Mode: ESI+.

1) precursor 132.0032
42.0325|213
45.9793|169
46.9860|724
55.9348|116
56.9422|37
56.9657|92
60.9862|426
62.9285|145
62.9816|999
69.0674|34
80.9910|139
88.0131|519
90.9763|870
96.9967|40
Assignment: Likely inorganic or metal-containing ion. (p = 0.80). Retention time: 131 s.

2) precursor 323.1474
95.0860|20
149.0588|21
175.0385|220 C10H7O3+
187.0393|78
189.0540|63 C11H9O3+
191.0309|26
193.0506|31
201.1252|26
217.0490|44
217.0848|20
227.0708|29
231.0670|40
259.1321|98 C16H19O3+ loss of CH2O2 + H2O
269.1162|235 C17H17O3+ loss of 3 H2O
287.1269|999 C17H19O4+ loss of 2 H2O
305.1365|68 C17H21O5+ loss of H2O
323.1499|35 C17H23O6+ precursor
Assignment: Best ion formula, uncertain: C17H23O6+. This scan alone may not settle the call. (p = 0.68). Retention time: 132 s.

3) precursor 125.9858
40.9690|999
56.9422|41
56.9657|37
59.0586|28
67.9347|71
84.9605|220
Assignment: Likely inorganic or metal-containing ion. (p = 0.80). Retention time: 132 s.

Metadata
Sample origin: Penicillium atrosanguineum
Mass spectrometer: 6545 Q-TOF LC/MS
Preparation in this study: Cultures grown 11 days at 25 C, extracted with methanol or diluted in acetonitrile, analysed by LC-MS on an Agilent 6545 Q-TOF.
Study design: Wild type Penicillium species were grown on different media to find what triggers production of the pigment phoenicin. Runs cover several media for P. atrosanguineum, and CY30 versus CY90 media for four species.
Time: 11 days
Genotype: wild type
Extract: methanol 1:1
Medium: PDB Difco
Strain: 34669
Data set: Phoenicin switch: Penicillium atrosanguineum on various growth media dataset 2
Tags: Penicillium, phoenicin
Accession: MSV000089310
